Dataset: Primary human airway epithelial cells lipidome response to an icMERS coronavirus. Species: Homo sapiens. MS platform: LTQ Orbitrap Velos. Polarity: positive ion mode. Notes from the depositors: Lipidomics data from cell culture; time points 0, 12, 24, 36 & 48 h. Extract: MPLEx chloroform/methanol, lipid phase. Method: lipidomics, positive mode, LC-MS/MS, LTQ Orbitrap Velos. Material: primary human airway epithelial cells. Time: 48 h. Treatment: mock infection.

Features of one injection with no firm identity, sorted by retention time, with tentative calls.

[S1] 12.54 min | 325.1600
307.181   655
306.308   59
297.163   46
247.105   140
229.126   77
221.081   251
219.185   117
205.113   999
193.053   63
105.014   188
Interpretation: Composition C24H21O+; not identified further. This scan alone may not settle the call. Much of the strong signal is not assigned to this ion.

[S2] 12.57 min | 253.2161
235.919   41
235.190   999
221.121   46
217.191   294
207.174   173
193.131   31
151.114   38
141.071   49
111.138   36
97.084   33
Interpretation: Composition C16H29O2+; not identified further. This scan alone may not settle the call. Much of the strong signal is not assigned to this ion.

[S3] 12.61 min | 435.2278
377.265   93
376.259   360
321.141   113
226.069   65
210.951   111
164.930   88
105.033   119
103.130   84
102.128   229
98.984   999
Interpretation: Fragments with one fitting formula: 102.128 C6H16N+. No confident formula. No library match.

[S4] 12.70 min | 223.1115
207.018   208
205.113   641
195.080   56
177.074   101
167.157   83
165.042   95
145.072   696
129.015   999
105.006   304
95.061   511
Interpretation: Composition C16H15O+; not identified further. This scan alone may not settle the call. Much of the strong signal is not assigned to this ion.

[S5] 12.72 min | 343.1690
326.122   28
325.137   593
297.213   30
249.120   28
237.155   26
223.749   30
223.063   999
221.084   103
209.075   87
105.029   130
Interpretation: Best ion formula, uncertain: C24H23O2+. This scan alone may not settle the call. Much of the strong signal is not assigned to this ion.

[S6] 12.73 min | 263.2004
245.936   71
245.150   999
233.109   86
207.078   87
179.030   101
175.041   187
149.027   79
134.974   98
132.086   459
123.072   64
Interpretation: Best ion formula, uncertain: C17H27O2+. This scan alone may not settle the call. Much of the strong signal is not assigned to this ion.

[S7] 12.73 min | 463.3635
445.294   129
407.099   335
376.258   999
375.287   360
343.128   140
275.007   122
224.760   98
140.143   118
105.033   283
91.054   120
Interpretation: Fragments with one fitting formula: 140.143 C9H18N+, 91.054 C7H7+. No confident formula. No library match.

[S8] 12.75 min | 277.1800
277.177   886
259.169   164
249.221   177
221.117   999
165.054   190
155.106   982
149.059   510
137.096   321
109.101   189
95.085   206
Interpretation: Losses from the precursor: H2O to 259.169, C4H8 to 221.117. Formula candidates: C17H25O3+ (score 0.88, explains 89%). If C17H25O3+: assigned ions: 259.169 C17H23O2+, 221.117 C13H17O3+, 165.054 C9H9O3+, 155.106 C9H15O2+, 149.059 C9H9O2+, 137.096 C9H13O+, 109.101 C8H13+, 95.085 C7H11+. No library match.

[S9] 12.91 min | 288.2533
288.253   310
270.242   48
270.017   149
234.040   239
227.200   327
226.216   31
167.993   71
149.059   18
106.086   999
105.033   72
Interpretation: Tentatively Lauryl diethanolamide, CCCCCCCCCCCC(=O)N(CCO)CCO or a related isomer (C16H33NO3, [M+H]+). Class: Fatty Acyls.
Ranked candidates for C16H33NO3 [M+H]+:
  Lauryl diethanolamide, CCCCCCCCCCCC(=O)N(CCO)CCO 0.63
  something else 0.37
Annotated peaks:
  106.086 C4H12NO2+
  227.200 C14H27O2+ (loss of C2H7NO)
  270.242 C16H32NO2+ (loss of H2O)
  288.253 precursor

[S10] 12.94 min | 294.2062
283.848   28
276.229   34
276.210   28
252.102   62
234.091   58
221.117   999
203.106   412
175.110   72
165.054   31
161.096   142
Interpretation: Ion C17H28NO3+, likely [M+NH4]+ of C17H24O3; structure open.
Annotated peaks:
  161.096 C11H13O+
  221.117 C13H17O3+ (loss of C4H11N)

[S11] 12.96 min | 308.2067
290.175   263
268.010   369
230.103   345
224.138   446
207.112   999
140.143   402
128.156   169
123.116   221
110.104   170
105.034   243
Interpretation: Fragments with one fitting formula: 140.143 C9H18N+. No confident formula. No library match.

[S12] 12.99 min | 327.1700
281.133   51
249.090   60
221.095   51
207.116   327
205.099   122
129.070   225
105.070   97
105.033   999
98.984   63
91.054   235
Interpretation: Best ion formula, uncertain: C19H23N2O3+.
Annotated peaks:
  91.054 C7H7+
  105.033 C7H5O+
  105.070 C8H9+
  129.070 C10H9+
  207.116 C16H15+
  221.095 C16H13O+
  249.090 C17H13O2+ (loss of C2H10N2O)

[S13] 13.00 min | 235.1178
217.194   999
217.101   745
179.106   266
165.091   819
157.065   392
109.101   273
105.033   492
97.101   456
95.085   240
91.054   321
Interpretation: Fragments with one fitting formula: 97.101 C7H13+, 95.085 C7H11+. No confident formula. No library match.

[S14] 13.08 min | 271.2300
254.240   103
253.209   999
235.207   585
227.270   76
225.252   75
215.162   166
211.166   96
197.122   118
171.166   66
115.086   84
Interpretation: No confident formula. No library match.

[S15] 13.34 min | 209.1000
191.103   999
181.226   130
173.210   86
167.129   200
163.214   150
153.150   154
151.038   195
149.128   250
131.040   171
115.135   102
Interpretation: No confident formula. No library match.

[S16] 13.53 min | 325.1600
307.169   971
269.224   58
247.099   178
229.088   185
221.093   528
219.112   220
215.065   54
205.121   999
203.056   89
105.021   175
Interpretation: Composition C24H21O+; not identified further. This scan alone may not settle the call. Much of the strong signal is not assigned to this ion.

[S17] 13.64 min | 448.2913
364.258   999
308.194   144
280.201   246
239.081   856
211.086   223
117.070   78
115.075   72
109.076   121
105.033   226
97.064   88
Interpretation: Fragments with one fitting formula: 117.070 C9H9+, 115.075 C6H11O2+, 109.076 C6H9N2+. No confident formula. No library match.

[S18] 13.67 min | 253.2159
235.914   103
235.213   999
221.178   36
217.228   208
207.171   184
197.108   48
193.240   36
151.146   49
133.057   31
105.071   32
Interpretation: Composition C16H29O2+; not identified further. This scan alone may not settle the call. Much of the strong signal is not assigned to this ion.

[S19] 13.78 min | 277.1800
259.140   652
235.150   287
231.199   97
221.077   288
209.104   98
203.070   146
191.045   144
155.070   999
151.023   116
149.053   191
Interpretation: Best ion formula, uncertain: C17H25O3+. Much of the strong signal is not assigned to this ion.

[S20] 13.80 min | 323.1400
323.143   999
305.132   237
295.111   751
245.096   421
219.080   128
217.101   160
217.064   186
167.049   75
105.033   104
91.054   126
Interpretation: Best ion formula, uncertain: C24H19O+.
Annotated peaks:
  91.054 C7H7+
  105.033 C7H5O+
  167.049 C12H7O+
  217.064 C16H9O+
  217.101 C17H13+
  219.080 C16H11O+
  245.096 C18H13O+ (loss of C6H6)
  295.111 C22H15O+ (loss of C2H4)
  305.132 C24H17+ (loss of H2O)
  323.143 precursor

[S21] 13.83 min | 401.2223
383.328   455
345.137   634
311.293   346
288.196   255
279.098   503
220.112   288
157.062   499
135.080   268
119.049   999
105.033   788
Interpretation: No confident formula. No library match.

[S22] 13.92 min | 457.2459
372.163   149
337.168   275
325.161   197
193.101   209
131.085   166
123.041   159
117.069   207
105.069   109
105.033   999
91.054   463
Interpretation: Fragments with one fitting formula: 131.085 C10H11+, 117.069 C9H9+, 105.069 C8H9+, 91.054 C7H7+. No confident formula. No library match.

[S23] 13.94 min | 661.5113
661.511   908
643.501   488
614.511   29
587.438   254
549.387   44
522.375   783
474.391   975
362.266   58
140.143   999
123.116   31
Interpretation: Losses from the precursor: H2O to 643.501. Fragments with one fitting formula: 140.143 C9H18N+. Formula candidates: C34H69N4O8+ (score 0.24, explains 92%); C37H70N2NaO6+ (score 0.11, explains 92%). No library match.

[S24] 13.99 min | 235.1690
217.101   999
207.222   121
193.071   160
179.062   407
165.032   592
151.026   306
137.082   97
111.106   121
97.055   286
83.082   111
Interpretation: Composition C15H23O2+; not identified further. This scan alone may not settle the call. Much of the strong signal is not assigned to this ion.

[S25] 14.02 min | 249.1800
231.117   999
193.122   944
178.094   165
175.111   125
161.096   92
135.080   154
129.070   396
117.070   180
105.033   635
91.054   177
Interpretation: No confident formula. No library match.

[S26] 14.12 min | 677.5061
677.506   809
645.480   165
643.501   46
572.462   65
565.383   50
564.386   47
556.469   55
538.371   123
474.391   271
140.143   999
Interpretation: Losses from the precursor: CH4O to 645.480. Fragments with one fitting formula: 140.143 C9H18N+. No confident formula. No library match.

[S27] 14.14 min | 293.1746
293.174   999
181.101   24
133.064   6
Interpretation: Composition C17H25O4+; not identified further. This scan alone may not settle the call.
Annotated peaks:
  133.064 C9H9O+
  181.101 C14H13+
  293.174 precursor

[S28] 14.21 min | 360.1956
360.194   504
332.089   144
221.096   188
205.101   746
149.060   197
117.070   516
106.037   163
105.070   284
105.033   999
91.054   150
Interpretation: Best ion formula, uncertain: C24H26NO2+. This scan alone may not settle the call.
Annotated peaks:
  91.054 C7H7+
  105.033 C7H5O+
  105.070 C8H9+
  117.070 C9H9+
  149.060 C9H9O2+
  205.101 C16H13+
  221.096 C16H13O+
  360.194 precursor

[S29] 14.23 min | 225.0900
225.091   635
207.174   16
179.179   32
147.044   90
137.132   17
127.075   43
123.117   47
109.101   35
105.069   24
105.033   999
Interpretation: Tentatively Dibenzoylmethane, O=C(CC(=O)c1ccccc1)c1ccccc1 or a related isomer (C15H12O2, [M+H]+). Class: Linear 1,3-diarylpropanoids.
Ranked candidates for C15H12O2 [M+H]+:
  Dibenzoylmethane, O=C(CC(=O)c1ccccc1)c1ccccc1 0.42
  something else 0.58
Annotated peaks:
  105.033 C7H5O+
  147.044 C9H7O2+ (loss of C6H6)
  225.091 precursor

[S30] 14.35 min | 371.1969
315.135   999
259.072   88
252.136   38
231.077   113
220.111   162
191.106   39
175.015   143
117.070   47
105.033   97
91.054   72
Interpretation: Losses from the precursor: C4H8 to 315.135. Fragments with one fitting formula: 91.054 C7H7+. No confident formula. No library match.
